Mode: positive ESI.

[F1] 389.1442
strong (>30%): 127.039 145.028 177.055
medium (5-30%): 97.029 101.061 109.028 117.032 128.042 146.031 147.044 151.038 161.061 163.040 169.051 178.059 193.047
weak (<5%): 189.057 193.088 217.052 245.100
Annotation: Ion C15H26NaO10+, likely [M+Na]+ of C15H26O10; structure open. This scan alone may not settle the call. RT 2.7 min.

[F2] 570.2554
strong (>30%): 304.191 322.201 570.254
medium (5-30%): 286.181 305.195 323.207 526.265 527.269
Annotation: Losses from the precursor: CO2 to 526.265. Peaks explained: 526.265 C26H40NO10+, 322.201 C18H28NO4+, 304.191 C18H26NO3+, 286.181 C18H24NO2+. Best ion formula, uncertain: C27H40NO12+. RT 3.0 min.

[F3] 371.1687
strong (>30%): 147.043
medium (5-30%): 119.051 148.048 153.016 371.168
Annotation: Composition C16H28NaO8+; not identified further. This scan alone may not settle the call. RT 2.1 min.

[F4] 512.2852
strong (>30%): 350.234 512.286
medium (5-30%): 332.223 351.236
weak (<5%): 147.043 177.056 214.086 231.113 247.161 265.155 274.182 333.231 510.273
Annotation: Losses from the precursor: C6H12O6 to 332.223. Assigned ions: 350.234 C20H32NO4+, 332.223 C20H30NO3+, 177.056 C10H9O3+. Ion C26H42NO9+, likely [M+H]+ of C26H41NO9; structure open. RT 2.0 min.

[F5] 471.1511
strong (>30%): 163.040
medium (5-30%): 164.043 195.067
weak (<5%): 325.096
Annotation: Ion C21H27O12+, likely [M+H]+ of C21H26O12; structure open. This scan alone may not settle the call. RT 2.5 min.
Structure candidates for C21H26O12 [M+H]+, most likely first: CC1OC(OCC2OC(Oc3ccc4ccc(=O)oc4c3)C(O)C(O)C2O)C(O)C(O)C1O, p=39% | CC1OC(OC2C(Oc3ccc4ccc(=O)oc4c3)OC(CO)C(O)C2O)C(O)C(O)C1O, p=5% | other, p=56%

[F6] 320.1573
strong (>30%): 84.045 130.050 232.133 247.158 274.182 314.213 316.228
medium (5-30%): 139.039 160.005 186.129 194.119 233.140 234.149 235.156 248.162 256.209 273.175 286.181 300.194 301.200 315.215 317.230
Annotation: Fragments with one fitting formula: 130.050 C5H8NO3+, 84.045 C4H6NO+. Possible markers: 84.045 (glutamate or glutamine fragment). No confident formula. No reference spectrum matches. RT 2.9 min.

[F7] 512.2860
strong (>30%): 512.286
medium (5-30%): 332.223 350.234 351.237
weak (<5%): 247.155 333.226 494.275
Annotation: Losses from the precursor: C6H10O5 to 350.234, C6H12O6 to 332.223. Main product ions: 494.275 C26H40NO8+, 350.234 C20H32NO4+, 332.223 C20H30NO3+. Ion C26H42NO9+, likely [M+H]+ of C26H41NO9; structure open. RT 2.5 min.

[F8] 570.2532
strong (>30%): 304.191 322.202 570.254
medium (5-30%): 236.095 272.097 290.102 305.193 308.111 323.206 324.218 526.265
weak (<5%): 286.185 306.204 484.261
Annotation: Losses from the precursor: CO2 to 526.265. Fragments: 526.265 C26H40NO10+, 322.202 C18H28NO4+, 304.191 C18H26NO3+, 290.102 C15H16NO5+. Best ion formula, uncertain: C27H40NO12+. RT 2.3 min.

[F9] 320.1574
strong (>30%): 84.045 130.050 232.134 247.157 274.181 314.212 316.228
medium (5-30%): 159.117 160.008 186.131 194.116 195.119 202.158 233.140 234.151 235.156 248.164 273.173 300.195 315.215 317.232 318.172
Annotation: Fragments with one fitting formula: 130.050 C5H8NO3+, 84.045 C4H6NO+. Possible markers: 84.045 (glutamate or glutamine fragment). No confident formula. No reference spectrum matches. RT 3.0 min.

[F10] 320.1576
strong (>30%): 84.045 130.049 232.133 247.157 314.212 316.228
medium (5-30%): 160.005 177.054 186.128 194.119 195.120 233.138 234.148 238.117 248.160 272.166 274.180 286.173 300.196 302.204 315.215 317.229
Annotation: Fragments with one fitting formula: 84.045 C4H6NO+. Possible markers: 84.045 (glutamate or glutamine fragment). No confident formula. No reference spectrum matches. RT 2.8 min.

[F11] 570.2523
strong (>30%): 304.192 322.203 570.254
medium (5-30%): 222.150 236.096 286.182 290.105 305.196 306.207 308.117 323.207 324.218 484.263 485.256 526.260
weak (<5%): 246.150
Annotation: Main product ions: 324.218 C18H30NO4+, 322.203 C18H28NO4+, 306.207 C18H28NO3+, 304.192 C18H26NO3+, 290.105 C15H16NO5+, 286.182 C18H24NO2+. Best ion formula, uncertain: C27H40NO12+. RT 2.3 min.

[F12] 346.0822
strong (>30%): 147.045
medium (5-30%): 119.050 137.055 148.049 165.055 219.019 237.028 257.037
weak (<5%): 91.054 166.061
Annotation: No confident formula. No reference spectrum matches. RT 2.1 min.

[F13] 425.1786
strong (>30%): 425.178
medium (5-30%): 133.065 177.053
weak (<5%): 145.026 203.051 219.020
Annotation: No confident formula. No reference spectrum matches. RT 2.6 min.

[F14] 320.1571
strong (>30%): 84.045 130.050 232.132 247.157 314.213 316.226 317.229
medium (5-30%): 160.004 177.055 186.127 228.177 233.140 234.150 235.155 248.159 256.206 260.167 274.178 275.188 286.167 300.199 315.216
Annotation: Fragments with one fitting formula: 130.050 C5H8NO3+, 84.045 C4H6NO+. Possible markers: 84.045 (glutamate or glutamine fragment). No confident formula. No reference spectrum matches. RT 2.8 min.

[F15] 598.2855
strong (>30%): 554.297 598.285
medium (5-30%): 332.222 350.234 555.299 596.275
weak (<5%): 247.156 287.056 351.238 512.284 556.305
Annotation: Losses from the precursor: CO2 to 554.297. Fragments: 554.297 C28H44NO10+, 350.234 C20H32NO4+, 332.222 C20H30NO3+, 287.056 C15H11O6+. Best ion formula, uncertain: C29H44NO12+. RT 3.0 min.

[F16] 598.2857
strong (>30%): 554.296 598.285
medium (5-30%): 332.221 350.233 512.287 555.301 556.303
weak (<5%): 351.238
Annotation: Losses from the precursor: CO2 to 554.296. Best ion formula, uncertain: C29H44NO12+. RT 3.1 min.

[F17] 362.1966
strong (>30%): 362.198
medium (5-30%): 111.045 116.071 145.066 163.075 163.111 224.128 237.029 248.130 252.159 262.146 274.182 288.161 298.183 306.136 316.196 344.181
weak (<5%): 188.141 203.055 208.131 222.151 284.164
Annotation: Fragments: 163.111 C11H15O+, 111.045 C6H7O2+. Ion C20H28NO5+, likely [M+H]+ of C20H27NO5; structure open. RT 2.7 min.

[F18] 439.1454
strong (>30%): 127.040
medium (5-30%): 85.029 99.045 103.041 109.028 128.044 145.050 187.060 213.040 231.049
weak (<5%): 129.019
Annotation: Fragments: 213.040 C9H9O6+, 145.050 C6H9O4+, 127.040 C6H7O3+, 109.028 C6H5O2+, 99.045 C5H7O2+, 85.029 C4H5O2+. Ion C17H27O13+, likely [M+H]+ of C17H26O13; structure open. Class: Saccharolipids. RT 2.8 min.

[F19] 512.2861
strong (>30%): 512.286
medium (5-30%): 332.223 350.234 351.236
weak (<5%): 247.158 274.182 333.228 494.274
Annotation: Losses from the precursor: C6H10O5 to 350.234, C6H12O6 to 332.223. Main product ions: 494.274 C26H40NO8+, 350.234 C20H32NO4+, 332.223 C20H30NO3+, 274.182 C17H24NO2+. Ion C26H42NO9+, likely [M+H]+ of C26H41NO9; structure open. RT 2.3 min.

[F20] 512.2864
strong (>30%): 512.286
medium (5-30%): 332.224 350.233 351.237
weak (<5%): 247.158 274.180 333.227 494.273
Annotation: Losses from the precursor: C6H10O5 to 350.233, C6H12O6 to 332.224. Main product ions: 350.233 C20H32NO4+, 332.224 C20H30NO3+, 274.180 C17H24NO2+. Ion C26H42NO9+, likely [M+H]+ of C26H41NO9; structure open. RT 2.3 min.

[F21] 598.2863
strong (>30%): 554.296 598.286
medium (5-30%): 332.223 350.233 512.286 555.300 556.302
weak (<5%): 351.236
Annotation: Losses from the precursor: CO2 to 554.296. Fragment formulas: 554.296 C28H44NO10+, 512.286 C26H42NO9+, 350.233 C20H32NO4+. Best ion formula, uncertain: C29H44NO12+. RT 3.1 min.

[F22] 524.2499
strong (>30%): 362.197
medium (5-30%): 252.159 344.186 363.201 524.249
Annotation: Losses from the precursor: C6H10O5 to 362.197, C6H12O6 to 344.186. Peaks explained: 362.197 C20H28NO5+, 344.186 C20H26NO4+, 252.159 C14H22NO3+. Ion C26H38NO10+, likely [M+H]+ of C26H37NO10; structure open. RT 3.0 min.

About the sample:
Source given for the study: food metagenome
Instrument: maXis
This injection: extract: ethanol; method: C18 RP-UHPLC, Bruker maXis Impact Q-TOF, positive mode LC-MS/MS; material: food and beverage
Data set: Global Foodomics dataset 3500
